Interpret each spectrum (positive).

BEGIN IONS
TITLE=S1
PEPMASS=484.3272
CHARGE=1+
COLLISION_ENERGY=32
203.180 100 C15H23+
119.085 96 C9H11+
81.070 94 C6H9+
133.101 83 C10H13+
105.070 82 C8H9+
95.085 78 C7H11+
67.054 76 C5H7+
131.086 67 C10H11+
93.070 65 C7H9+
91.054 61 C7H7+
121.101 61 C9H13+
81.034 59 C5H5O+
269.228 55
107.086 55 C8H11+
145.102 54 C11H13+
117.069 53 C9H9+
147.117 48 C11H15+
79.054 48 C6H7+
109.101 42 C8H13+
143.085 40 C11H11+
157.101 39 C12H13+
171.117 38 C13H15+
END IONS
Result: Ion C26H46NO7+, likely [M+NH4]+ of C26H42O7; structure open. Confidence 0.86. Retention time: 15.6 min.

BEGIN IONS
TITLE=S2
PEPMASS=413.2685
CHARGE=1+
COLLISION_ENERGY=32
413.269 100 C26H37O4+ precursor
395.259 17 C26H35O3+
301.142 7
377.247 6 C26H33O2+
131.086 5 C10H11+
91.054 5 C7H7+
311.190 4
143.086 4 C11H11+
169.102 4 C13H13+
155.086 3 C12H11+
119.086 3 C9H11+
293.182 3
93.070 3 C7H9+
171.116 3 C13H15+
81.070 3 C6H9+
353.248 3 C24H33O2+
157.101 3 C12H13+
117.070 3 C9H9+
129.070 3 C10H9+
67.054 3 C5H7+
367.262 3 C25H35O2+
145.101 3 C11H13+
END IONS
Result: Best ion formula, uncertain: C26H37O4+. Confidence 0.72. Retention time: 15.6 min.

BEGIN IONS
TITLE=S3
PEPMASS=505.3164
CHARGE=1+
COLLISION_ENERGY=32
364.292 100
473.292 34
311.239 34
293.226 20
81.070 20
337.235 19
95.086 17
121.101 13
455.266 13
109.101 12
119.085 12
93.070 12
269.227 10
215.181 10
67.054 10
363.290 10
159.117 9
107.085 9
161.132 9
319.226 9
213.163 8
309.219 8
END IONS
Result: Best ion formula, uncertain: C29H45O7+. This spectrum alone may not be enough to confirm it. Retention time: 15.6 min.

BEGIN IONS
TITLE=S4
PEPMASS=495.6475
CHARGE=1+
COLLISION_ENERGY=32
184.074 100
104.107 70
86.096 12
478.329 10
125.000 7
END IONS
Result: Small ions: 104.107 C5H14NO+, 86.096 C5H12N+. The spectrum may be mixed. Retention time: 15.7 min.

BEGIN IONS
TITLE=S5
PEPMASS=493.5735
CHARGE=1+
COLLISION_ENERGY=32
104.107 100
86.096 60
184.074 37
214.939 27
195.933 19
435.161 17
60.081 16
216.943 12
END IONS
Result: Small ions: 104.107 C5H14NO+, 86.096 C5H12N+, 60.081 C3H10N+. Retention time: 15.7 min.

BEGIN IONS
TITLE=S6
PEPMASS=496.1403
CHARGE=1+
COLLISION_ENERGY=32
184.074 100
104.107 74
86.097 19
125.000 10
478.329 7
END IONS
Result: Candidate ion formulas, none certain: C24H27NNaO7S+ (score 0.59, explains 88%). If right, neutral C24H27NO7S, [M+Na]+. Under C24H27NNaO7S+: main product ions: 184.074 C10H11NNaO+, 104.107 C5H14NO+, 86.097 C5H12N+. Retention time: 15.7 min.

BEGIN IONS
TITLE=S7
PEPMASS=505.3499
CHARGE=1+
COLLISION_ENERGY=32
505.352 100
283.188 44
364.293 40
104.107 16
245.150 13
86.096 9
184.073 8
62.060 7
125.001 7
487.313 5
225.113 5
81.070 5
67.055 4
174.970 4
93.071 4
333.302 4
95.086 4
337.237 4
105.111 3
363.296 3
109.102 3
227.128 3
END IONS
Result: Best ion formula, uncertain: C26H51NO6P+. What was isolated is the M+1 isotope of that ion. Retention time: 15.7 min.

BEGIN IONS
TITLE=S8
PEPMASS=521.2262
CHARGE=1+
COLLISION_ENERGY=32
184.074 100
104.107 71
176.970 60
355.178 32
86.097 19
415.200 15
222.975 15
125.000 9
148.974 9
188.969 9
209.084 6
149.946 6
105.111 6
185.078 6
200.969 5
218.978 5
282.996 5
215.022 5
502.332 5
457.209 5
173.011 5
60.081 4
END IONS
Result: Small ions: 104.107 C5H14NO+, 86.097 C5H12N+. Retention time: 15.8 min.

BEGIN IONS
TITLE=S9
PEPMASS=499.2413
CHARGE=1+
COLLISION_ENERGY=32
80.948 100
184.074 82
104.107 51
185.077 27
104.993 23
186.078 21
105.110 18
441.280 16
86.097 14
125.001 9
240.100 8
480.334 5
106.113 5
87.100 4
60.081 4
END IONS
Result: Small ions: 104.107 C5H14NO+, 86.097 C5H12N+. Retention time: 15.8 min.

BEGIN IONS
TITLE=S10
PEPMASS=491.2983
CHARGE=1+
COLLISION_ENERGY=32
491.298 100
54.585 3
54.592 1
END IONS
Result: Best ion formula, uncertain: C26H44NaO7+. This scan alone may not settle the call. Retention time: 15.8 min.

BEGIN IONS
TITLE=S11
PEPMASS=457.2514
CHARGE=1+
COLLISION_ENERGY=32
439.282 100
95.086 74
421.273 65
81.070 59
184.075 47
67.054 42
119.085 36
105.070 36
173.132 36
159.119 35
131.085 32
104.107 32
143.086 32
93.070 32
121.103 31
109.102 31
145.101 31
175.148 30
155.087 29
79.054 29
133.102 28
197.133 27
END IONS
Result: Small ions: 173.132 C13H17+, 145.101 C11H13+, 143.086 C11H11+, 133.102 C10H13+, 105.070 C8H9+, 104.107 C5H14NO+, 95.086 C7H11+, 93.070 C7H9+, 81.070 C6H9+, 79.054 C6H7+, 67.054 C5H7+. Retention time: 15.8 min.

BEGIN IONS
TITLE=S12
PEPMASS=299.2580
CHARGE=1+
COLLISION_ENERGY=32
299.258 100 C18H35O3+ precursor
57.070 22 C4H9+
71.086 20 C5H11+
95.086 15 C7H11+
85.101 11 C6H13+
81.070 11 C6H9+
109.101 9 C8H13+
83.085 7 C6H11+
243.232 7 C15H31O2+
57.034 6 C3H5O+
69.070 6 C5H9+
256.002 5
225.222 5 C15H29O+
123.117 5 C9H15+
67.054 5 C5H7+
97.101 4 C7H13+
104.107 3
184.074 3
111.117 3 C8H15+
137.133 2 C10H17+
55.054 2 C4H7+
89.060 2
END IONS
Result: A weak lead: MG 15:0, C18H36O4, [M+H-H2O]+. Confidence 0.51. Retention time: 15.9 min.

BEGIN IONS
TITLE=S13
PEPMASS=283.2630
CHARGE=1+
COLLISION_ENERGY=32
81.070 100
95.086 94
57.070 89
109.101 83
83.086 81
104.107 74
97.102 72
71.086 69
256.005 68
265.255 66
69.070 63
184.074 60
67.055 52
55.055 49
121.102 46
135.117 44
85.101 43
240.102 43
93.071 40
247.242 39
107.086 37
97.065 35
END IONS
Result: Neutral losses: 2 H2O to 247.242. Small ions: 109.101 C8H13+, 97.065 C6H9O+, 95.086 C7H11+, 85.101 C6H13+, 83.086 C6H11+, 81.070 C6H9+, 71.086 C5H11+, 69.070 C5H9+, 67.055 C5H7+, 57.070 C4H9+, 55.055 C4H7+. The spectrum may be mixed. Retention time: 15.9 min.

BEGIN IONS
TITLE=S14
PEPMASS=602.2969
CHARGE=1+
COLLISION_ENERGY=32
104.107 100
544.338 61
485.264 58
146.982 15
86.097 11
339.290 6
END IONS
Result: Small ions: 104.107 C5H14NO+, 86.097 C5H12N+. Retention time: 15.9 min.

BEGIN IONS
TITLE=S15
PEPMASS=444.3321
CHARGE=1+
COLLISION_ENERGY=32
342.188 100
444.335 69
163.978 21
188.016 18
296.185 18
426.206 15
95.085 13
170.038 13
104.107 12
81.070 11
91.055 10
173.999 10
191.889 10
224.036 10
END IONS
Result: The ion is C24H46NO6+. This ion alone may not settle the call. Much of the strong signal is not assigned to this ion. Retention time: 15.9 min.

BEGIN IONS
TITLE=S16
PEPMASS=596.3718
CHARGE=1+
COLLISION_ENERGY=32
104.107 100 C5H14NO+
184.074 85 C5H15NO4P+
86.097 21 C5H12N+
125.000 10 C2H6O4P+
60.081 5 C3H10N+
578.356 5
END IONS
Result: A weak lead: LPC 24:6, C32H54NO7P, [M+H]+. Confidence 0.58. Retention time: 15.9 min.

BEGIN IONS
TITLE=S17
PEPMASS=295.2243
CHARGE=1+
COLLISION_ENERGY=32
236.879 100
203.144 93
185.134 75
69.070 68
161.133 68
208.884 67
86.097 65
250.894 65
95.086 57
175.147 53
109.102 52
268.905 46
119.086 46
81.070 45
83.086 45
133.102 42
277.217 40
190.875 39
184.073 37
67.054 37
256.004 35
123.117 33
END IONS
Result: Small ions: 95.086 C7H11+, 86.097 C5H12N+, 83.086 C6H11+, 81.070 C6H9+, 69.070 C5H9+, 67.054 C5H7+. Retention time: 15.9 min.

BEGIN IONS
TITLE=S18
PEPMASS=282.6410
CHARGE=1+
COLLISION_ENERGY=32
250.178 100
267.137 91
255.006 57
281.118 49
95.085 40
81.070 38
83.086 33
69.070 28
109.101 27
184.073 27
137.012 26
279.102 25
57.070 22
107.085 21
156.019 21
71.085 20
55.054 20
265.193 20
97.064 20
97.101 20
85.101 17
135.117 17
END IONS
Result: Small ions: 81.070 C6H9+, 71.085 C5H11+, 69.070 C5H9+, 57.070 C4H9+, 55.054 C4H7+. The spectrum may be mixed. Retention time: 15.9 min.

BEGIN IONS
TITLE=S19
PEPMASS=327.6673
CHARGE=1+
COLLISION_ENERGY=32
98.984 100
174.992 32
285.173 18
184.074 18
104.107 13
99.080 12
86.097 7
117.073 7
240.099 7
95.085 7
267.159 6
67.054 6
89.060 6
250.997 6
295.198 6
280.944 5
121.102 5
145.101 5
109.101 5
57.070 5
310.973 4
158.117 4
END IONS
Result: Small ions: 121.102 C9H13+, 109.101 C8H13+, 104.107 C5H14NO+, 95.085 C7H11+, 89.060 C4H9O2+, 86.097 C5H12N+, 67.054 C5H7+. The spectrum may be mixed. Retention time: 15.9 min.

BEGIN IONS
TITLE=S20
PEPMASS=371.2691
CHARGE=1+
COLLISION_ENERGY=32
354.243 100 C23H32NO2+
371.269 93 C23H35N2O2+ precursor
311.235 52
322.951 36
95.086 35 C7H11+
357.115 32
293.226 29 C22H29+
304.941 28
328.265 26 C22H34NO+
202.874 26
312.296 25
131.086 22 C10H11+
109.101 22 C8H13+
81.070 22 C6H9+
57.070 21 C4H9+
145.103 19
159.118 19 C12H15+
121.100 17
173.132 17 C13H17+
71.086 17 C5H11+
310.929 16
133.102 16
END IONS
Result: Best ion formula, uncertain: C23H35N2O2+. Confidence 0.79. Retention time: 16.0 min.

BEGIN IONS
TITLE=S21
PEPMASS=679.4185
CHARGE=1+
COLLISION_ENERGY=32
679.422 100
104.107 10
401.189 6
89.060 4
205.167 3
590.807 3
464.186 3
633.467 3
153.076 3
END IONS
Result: Best ion formula, uncertain: C39H60NaO8+. This scan alone may not settle the call. Retention time: 16.0 min.

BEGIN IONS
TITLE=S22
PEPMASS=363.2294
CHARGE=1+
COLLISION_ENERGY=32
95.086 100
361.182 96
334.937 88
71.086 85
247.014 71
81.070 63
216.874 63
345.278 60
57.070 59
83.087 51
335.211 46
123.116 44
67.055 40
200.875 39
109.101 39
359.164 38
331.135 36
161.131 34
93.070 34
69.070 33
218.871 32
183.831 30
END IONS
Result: The ion is C23H32NaO2+. This ion alone may not settle the call. Retention time: 16.1 min.

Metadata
Sample origin: Homo sapiens
Acquired on: Thermo Q Exactive HF-X Orbitrap
Run details: material: NIST SRM 1950 blood plasma; run type: standard; chromatography: Reversed phase; Acquity UPLC HSS T3 C18 (100 x 2.1mm, 1.8um)
Project: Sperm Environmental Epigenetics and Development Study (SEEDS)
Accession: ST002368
